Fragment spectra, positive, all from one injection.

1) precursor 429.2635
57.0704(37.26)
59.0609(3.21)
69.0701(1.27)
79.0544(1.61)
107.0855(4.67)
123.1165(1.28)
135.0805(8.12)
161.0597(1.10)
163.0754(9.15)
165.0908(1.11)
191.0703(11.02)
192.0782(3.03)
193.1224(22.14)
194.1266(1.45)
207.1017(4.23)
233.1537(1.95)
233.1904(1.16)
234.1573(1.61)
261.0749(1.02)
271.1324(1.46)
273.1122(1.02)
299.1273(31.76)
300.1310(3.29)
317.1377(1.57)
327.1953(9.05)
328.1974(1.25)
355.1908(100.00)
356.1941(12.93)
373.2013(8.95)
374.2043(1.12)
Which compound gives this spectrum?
Best ion formula, uncertain: C26H37O5+. Retention 4.8 min.
Peak assignments: 57.0704 = C4H9+; 107.0855 = C8H11+; 135.0805 = C9H11O+; 163.0754 = C10H11O2+; 191.0703 = C11H11O3+; 193.1224 = C12H17O2+; 207.1017 = C12H15O3+; 299.1273 = C18H19O4+ (C8H18O lost); 327.1953 = C21H27O3+ (C5H10O2 lost); 355.1908 = C22H27O4+ (C4H10O lost); 373.2013 = C22H29O5+ (C4H8 lost)

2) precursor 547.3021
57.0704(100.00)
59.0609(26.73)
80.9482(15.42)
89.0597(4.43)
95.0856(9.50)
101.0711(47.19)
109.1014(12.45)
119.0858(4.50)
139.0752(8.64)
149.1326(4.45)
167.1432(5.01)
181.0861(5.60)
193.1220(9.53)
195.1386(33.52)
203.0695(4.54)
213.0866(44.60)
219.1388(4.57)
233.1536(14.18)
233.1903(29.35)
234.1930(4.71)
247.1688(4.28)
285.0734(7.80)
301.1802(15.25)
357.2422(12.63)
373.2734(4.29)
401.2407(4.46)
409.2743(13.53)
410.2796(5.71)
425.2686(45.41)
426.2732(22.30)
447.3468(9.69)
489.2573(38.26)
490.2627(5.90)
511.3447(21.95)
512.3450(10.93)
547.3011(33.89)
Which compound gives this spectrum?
Best ion formula, uncertain: C32H44NaO6+. This ion alone may not settle the call. Retention 5.2 min.
Peak assignments: 57.0704 = C4H9+; 95.0856 = C7H11+; 109.1014 = C8H13+; 119.0858 = C9H11+; 139.0752 = C8H11O2+; 149.1326 = C11H17+; 167.1432 = C11H19O+; 181.0861 = C10H13O3+; 193.1220 = C12H17O2+; 195.1386 = C12H19O2+; 203.0695 = C12H11O3+; 219.1388 = C14H19O2+; 233.1536 = C15H21O2+; 233.1903 = C16H25O+; 247.1688 = C16H23O2+; 285.0734 = C14H14NaO5+; 301.1802 = C19H25O3+; 547.3011 = C32H44NaO6+ (precursor)

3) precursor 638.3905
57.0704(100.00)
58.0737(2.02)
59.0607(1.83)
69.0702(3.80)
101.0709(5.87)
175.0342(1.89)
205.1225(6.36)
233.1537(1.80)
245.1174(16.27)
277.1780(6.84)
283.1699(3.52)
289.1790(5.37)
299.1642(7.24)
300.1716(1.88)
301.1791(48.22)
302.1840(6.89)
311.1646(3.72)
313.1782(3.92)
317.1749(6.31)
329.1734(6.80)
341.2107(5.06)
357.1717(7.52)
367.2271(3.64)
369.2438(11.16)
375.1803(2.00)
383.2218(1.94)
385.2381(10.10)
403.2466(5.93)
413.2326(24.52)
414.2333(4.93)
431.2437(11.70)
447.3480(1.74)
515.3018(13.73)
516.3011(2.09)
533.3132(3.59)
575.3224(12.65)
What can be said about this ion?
Best ion formula, uncertain: C34H56NO10+. This ion alone may not settle the call. Retention 4.7 min.
Peak assignments: 57.0704 = C4H9+; 205.1225 = C13H17O2+; 245.1174 = C15H17O3+; 289.1790 = C18H25O3+; 299.1642 = C19H23O3+; 301.1791 = C19H25O3+; 317.1749 = C19H25O4+; 329.1734 = C20H25O4+; 341.2107 = C22H29O3+; 369.2438 = C24H33O3+; 385.2381 = C24H33O4+; 403.2466 = C24H35O5+; 431.2437 = C25H35O6+; 575.3224 = C32H47O9+ (C2H9NO lost)

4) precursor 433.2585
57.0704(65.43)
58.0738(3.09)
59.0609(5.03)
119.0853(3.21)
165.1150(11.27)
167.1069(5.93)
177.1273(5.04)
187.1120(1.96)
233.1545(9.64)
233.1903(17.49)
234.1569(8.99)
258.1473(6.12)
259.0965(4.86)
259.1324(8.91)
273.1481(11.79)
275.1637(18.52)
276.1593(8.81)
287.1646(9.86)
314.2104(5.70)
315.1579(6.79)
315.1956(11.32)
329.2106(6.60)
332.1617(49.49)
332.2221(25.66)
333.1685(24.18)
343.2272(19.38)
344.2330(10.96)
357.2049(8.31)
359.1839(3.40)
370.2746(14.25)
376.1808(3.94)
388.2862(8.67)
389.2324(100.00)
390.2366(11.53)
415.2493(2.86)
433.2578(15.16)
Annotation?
Best ion formula, uncertain: C25H37O6+. Retention 4.6 min.
Peak assignments: 57.0704 = C4H9+; 167.1069 = C10H15O2+; 177.1273 = C12H17O+; 233.1545 = C15H21O2+; 233.1903 = C16H25O+; 259.0965 = C15H15O4+ (C10H22O2 lost); 259.1324 = C16H19O3+ (C9H18O3 lost); 273.1481 = C17H21O3+ (C8H16O3 lost); 275.1637 = C17H23O3+ (C8H14O3 lost); 287.1646 = C18H23O3+ (C7H14O3 lost); 315.1579 = C19H23O4+ (C6H14O2 lost); 315.1956 = C20H27O3+ (C5H10O3 lost); 329.2106 = C21H29O3+ (C4H8O3 lost); 332.1617 = C19H24O5+•; 333.1685 = C19H25O5+ (C6H12O lost); 343.2272 = C22H31O3+ (C3H6O3 lost); 344.2330 = C22H32O3+•; 357.2049 = C22H29O4+ (C3H8O2 lost); 389.2324 = C23H33O5+ (C2H4O lost); 433.2578 = C25H37O6+ (precursor)

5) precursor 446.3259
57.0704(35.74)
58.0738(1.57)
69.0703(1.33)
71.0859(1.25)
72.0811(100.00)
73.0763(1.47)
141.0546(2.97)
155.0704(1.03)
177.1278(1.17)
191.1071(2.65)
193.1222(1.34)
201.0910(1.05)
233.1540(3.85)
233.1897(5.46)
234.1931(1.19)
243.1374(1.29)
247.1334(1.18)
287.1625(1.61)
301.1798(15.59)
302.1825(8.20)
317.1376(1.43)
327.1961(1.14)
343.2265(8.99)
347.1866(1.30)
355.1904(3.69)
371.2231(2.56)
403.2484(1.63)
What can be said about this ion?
Best ion formula, uncertain: C27H44NO4+. Retention 5.1 min.
Peak assignments: 57.0704 = C4H9+; 72.0811 = C4H10N+; 233.1897 = C16H25O+; 301.1798 = C19H25O3+ (C8H19NO lost); 343.2265 = C22H31O3+ (C5H13NO lost)

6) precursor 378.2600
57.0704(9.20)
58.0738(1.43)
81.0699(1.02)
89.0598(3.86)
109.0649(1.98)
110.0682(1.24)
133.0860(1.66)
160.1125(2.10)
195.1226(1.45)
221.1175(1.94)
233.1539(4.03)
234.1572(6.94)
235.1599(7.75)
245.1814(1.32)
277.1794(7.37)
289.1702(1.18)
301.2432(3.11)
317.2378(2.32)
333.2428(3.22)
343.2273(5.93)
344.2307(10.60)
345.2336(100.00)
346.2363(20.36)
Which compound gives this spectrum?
Best ion formula, uncertain: C20H37NNaO4+. This ion alone may not settle the call. Much of the strong signal is not assigned to this ion. Retention 5.1 min.

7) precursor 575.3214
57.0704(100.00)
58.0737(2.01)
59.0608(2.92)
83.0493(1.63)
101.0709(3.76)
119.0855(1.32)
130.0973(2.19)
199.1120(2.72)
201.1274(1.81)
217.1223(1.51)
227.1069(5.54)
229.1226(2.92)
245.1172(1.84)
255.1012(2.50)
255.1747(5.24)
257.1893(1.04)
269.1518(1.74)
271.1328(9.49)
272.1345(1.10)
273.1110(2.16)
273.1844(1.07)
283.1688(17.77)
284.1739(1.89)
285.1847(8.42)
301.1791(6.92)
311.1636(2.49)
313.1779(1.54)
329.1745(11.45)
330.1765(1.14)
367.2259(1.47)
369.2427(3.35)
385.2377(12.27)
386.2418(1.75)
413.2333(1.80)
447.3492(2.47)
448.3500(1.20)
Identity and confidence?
Best ion formula, uncertain: C32H47O9+. Retention 5.0 min.
Peak assignments: 57.0704 = C4H9+; 227.1069 = C15H15O2+; 255.1747 = C18H23O+; 271.1328 = C17H19O3+; 283.1688 = C19H23O2+; 285.1847 = C19H25O2+; 301.1791 = C19H25O3+; 329.1745 = C20H25O4+; 385.2377 = C24H33O4+ (C8H14O5 lost)

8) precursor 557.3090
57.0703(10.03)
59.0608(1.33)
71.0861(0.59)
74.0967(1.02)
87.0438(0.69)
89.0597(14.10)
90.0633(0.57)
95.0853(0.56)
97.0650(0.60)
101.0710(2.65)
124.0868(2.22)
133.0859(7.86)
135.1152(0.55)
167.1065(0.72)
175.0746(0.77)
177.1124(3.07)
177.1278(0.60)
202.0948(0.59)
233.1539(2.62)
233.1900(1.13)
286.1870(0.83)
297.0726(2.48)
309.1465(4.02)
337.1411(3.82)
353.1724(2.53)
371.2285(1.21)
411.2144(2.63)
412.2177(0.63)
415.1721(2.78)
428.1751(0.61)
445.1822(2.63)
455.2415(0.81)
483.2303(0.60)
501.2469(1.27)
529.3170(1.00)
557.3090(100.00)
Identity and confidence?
Best ion formula, uncertain: C30H46NaO8+. Retention 4.8 min.
Peak assignments: 57.0703 = C4H9+; 71.0861 = C5H11+; 87.0438 = C4H7O2+; 97.0650 = C6H9O+; 167.1065 = C10H15O2+; 175.0746 = C11H11O2+; 177.1278 = C12H17O+; 233.1539 = C15H21O2+; 233.1900 = C16H25O+; 297.0726 = C15H14NaO5+; 309.1465 = C18H22NaO3+; 337.1411 = C19H22NaO4+; 353.1724 = C20H26NaO4+; 411.2144 = C23H32NaO5+ (C7H14O3 lost); 415.1721 = C21H28NaO7+ (C9H18O lost); 445.1822 = C22H30NaO8+ (C8H16 lost); 501.2469 = C26H38NaO8+ (C4H8 lost); 529.3170 = C29H46NaO7+ (CO lost); 557.3090 = C30H46NaO8+ (precursor)

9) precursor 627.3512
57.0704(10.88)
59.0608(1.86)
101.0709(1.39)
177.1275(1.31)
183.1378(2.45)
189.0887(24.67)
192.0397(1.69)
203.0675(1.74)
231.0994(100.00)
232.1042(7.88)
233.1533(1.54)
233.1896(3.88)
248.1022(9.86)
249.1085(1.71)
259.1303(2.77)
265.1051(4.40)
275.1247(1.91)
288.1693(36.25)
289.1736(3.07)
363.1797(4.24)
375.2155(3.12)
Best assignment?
Best ion formula, uncertain: C34H52NaO9+. This ion alone may not settle the call. Retention 5.2 min.
Peak assignments: 57.0704 = C4H9+; 189.0887 = C10H14NaO2+; 231.0994 = C12H16NaO3+; 265.1051 = C12H18NaO5+; 288.1693 = C16H25NaO3+•

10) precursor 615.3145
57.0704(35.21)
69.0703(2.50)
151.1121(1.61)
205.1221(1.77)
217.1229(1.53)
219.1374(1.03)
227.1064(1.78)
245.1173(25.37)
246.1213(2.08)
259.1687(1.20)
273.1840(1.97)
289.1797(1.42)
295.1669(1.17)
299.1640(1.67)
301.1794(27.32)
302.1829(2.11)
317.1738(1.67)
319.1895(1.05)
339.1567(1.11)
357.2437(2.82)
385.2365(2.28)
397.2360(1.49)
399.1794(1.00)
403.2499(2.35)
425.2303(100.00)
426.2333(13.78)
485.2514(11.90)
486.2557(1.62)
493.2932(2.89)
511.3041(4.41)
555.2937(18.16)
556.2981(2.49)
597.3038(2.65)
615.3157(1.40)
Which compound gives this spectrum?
C32H48NaO10+; most likely C32H48O10 as [M+Na]+. No structure assigned. Retention 4.7 min.
Peak assignments: 57.0704 = C4H9+; 245.1173 = C15H17O3+; 555.2937 = C30H44NaO8+ (C2H4O2 lost); 615.3157 = C32H48NaO10+ (precursor)

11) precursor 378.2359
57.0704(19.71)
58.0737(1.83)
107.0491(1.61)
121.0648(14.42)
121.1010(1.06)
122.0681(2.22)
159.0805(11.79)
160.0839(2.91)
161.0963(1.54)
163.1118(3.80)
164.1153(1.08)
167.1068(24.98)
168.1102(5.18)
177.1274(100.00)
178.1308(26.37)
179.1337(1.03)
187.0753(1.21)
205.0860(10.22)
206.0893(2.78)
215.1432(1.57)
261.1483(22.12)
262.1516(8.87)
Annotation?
C22H33O5+; most likely C22H32O5 as [M+H]+. No structure assigned. The selected precursor is its M+1 isotope peak. Retention 4.8 min.

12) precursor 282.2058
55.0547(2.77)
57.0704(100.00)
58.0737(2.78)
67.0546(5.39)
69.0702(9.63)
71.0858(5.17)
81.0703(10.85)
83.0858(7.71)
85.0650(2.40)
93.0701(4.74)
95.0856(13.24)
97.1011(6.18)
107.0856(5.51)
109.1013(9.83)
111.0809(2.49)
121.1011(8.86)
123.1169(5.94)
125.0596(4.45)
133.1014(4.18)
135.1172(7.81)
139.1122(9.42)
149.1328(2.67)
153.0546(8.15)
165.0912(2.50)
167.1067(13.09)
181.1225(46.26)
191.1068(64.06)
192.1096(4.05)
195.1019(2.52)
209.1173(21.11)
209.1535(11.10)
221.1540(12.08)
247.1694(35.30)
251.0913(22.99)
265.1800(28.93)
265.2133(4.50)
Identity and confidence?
Best ion formula, uncertain: C16H28NO3+. Retention 4.4 min.
Peak assignments: 57.0704 = C4H9+; 67.0546 = C5H7+; 69.0702 = C5H9+; 71.0858 = C5H11+; 81.0703 = C6H9+; 83.0858 = C6H11+ (C10H17NO3 lost); 93.0701 = C7H9+ (C9H19NO3 lost); 95.0856 = C7H11+ (C9H17NO3 lost); 97.1011 = C7H13+ (C9H15NO3 lost); 107.0856 = C8H11+ (C8H17NO3 lost); 109.1013 = C8H13+ (C8H15NO3 lost); 121.1011 = C9H13+ (C7H15NO3 lost); 123.1169 = C9H15+ (C7H13NO3 lost); 125.0596 = C7H9O2+ (C9H19NO lost); 133.1014 = C10H13+ (C6H15NO3 lost); 135.1172 = C10H15+ (C6H13NO3 lost); 139.1122 = C9H15O+ (C7H13NO2 lost); 153.0546 = C8H9O3+ (C8H19N lost); 167.1067 = C10H15O2+ (C6H13NO lost); 181.1225 = C11H17O2+ (C5H11NO lost); 209.1173 = C12H17O3+ (C4H11N lost); 209.1535 = C13H21O2+ (C3H7NO lost); 221.1540 = C14H21O2+ (C2H7NO lost); 247.1694 = C16H23O2+ (H2O + NH3 lost); 265.1800 = C16H25O3+ (NH3 lost)

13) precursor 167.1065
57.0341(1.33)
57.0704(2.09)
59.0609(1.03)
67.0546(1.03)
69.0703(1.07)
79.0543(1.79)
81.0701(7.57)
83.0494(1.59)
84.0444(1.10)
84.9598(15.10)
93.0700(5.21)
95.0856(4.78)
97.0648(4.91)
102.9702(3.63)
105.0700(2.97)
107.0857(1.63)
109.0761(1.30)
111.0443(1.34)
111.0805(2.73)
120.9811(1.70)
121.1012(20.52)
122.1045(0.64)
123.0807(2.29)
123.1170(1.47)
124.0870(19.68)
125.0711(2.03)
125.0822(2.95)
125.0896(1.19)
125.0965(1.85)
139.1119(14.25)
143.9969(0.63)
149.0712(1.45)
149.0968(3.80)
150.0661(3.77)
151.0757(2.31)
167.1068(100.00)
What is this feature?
C10H15O2+; most likely C10H14O2 as [M+H]+. No structure assigned. Retention 4.8 min.
Peak assignments: 57.0341 = C3H5O+ (C7H10O lost); 57.0704 = C4H9+ (C6H6O2 lost); 67.0546 = C5H7+ (C5H8O2 lost); 69.0703 = C5H9+ (C5H6O2 lost); 79.0543 = C6H7+ (C4H8O2 lost); 81.0701 = C6H9+ (C4H6O2 lost); 83.0494 = C5H7O+ (C5H8O lost); 93.0700 = C7H9+ (C3H6O2 lost); 95.0856 = C7H11+ (C3H4O2 lost); 97.0648 = C6H9O+ (C4H6O lost); 105.0700 = C8H9+ (C2H6O2 lost); 107.0857 = C8H11+ (C2H4O2 lost); 111.0443 = C6H7O2+ (C4H8 lost); 111.0805 = C7H11O+ (C3H4O lost); 121.1012 = C9H13+ (CH2O2 lost); 123.0807 = C8H11O+ (C2H4O lost); 123.1170 = C9H15+ (CO2 lost); 125.0965 = C8H13O+ (C2H2O lost); 139.1119 = C9H15O+ (CO lost); 149.0968 = C10H13O+ (H2O lost); 151.0757 = C9H11O2+ (CH4 lost); 167.1068 = C10H15O2+ (precursor)

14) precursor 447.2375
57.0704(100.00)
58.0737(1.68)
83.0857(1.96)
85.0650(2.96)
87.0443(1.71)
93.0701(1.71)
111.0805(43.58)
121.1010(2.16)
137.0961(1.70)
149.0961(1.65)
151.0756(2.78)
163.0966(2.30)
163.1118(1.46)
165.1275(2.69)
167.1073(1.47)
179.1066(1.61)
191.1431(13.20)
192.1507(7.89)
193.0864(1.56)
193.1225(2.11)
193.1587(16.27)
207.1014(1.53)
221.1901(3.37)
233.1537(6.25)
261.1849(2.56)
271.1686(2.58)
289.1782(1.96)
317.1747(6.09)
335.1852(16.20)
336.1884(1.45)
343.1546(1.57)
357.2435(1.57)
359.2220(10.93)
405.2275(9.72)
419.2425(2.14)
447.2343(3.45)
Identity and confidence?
C23H36NaO7+; most likely C23H36O7 as [M+Na]+. No structure assigned. This ion alone may not settle the call. Retention 4.3 min.
Peak assignments: 57.0704 = C4H9+; 111.0805 = C7H11O+; 191.1431 = C13H19O+; 193.1587 = C13H21O+; 233.1537 = C15H21O2+; 317.1747 = C19H25O4+ (C4H11NaO3 lost); 359.2220 = C22H31O4+ (CH5NaO3 lost); 447.2343 = C23H36NaO7+ (precursor)

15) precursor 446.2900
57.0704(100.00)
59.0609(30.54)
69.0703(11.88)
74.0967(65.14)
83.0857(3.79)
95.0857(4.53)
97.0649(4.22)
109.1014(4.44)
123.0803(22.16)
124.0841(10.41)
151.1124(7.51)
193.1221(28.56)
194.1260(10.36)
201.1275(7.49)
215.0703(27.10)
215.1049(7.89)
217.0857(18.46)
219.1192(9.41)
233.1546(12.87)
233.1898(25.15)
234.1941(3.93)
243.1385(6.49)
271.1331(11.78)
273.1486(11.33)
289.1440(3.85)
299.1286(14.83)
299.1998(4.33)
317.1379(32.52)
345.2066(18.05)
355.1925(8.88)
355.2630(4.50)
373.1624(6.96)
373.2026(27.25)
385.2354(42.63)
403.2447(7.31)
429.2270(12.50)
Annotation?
Best ion formula, uncertain: C26H40NO5+. Retention 4.6 min.
Peak assignments: 57.0704 = C4H9+; 69.0703 = C5H9+; 95.0857 = C7H11+; 97.0649 = C6H9O+; 109.1014 = C8H13+; 123.0803 = C8H11O+; 151.1124 = C10H15O+; 193.1221 = C12H17O2+; 201.1275 = C14H17O+; 215.0703 = C13H11O3+; 217.0857 = C13H13O3+; 233.1546 = C15H21O2+; 233.1898 = C16H25O+; 243.1385 = C16H19O2+; 271.1331 = C17H19O3+ (C9H21NO2 lost); 273.1486 = C17H21O3+ (C9H19NO2 lost); 299.1998 = C20H27O2+ (C6H13NO3 lost); 317.1379 = C18H21O5+ (C8H19N lost); 345.2066 = C21H29O4+ (C5H11NO lost); 355.2630 = C24H35O2+ (C2H5NO3 lost); 373.2026 = C22H29O5+ (C4H11N lost); 385.2354 = C24H33O4+ (C2H7NO lost)

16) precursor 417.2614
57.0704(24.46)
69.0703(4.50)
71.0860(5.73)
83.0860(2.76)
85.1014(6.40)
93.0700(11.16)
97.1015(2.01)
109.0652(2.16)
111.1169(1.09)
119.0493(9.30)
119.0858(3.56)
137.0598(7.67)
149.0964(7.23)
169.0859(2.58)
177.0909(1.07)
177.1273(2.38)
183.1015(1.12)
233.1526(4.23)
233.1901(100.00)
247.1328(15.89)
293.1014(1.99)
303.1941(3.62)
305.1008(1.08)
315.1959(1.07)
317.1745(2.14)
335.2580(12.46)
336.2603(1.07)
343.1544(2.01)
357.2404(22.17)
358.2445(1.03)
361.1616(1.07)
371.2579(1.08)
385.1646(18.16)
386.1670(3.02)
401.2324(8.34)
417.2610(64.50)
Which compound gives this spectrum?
Losses from the precursor: C2H4O2 to 357.2404. Small ions: 149.0964 C10H13O+, 93.0700 C7H9+, 85.1014 C6H13+, 71.0860 C5H11+, 57.0704 C4H9+. Tentative formulas, best first: C23H38NaO5+ (91% of fragment height); C25H37O5+ (83% of fragment height). Retention 4.9 min.

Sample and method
Source given for the study: environmental samples
MS platform: Q Exactive
Preparation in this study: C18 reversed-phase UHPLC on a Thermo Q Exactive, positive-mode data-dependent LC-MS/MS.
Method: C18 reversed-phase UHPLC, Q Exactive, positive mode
Data set: EMP 500 Metabolomics
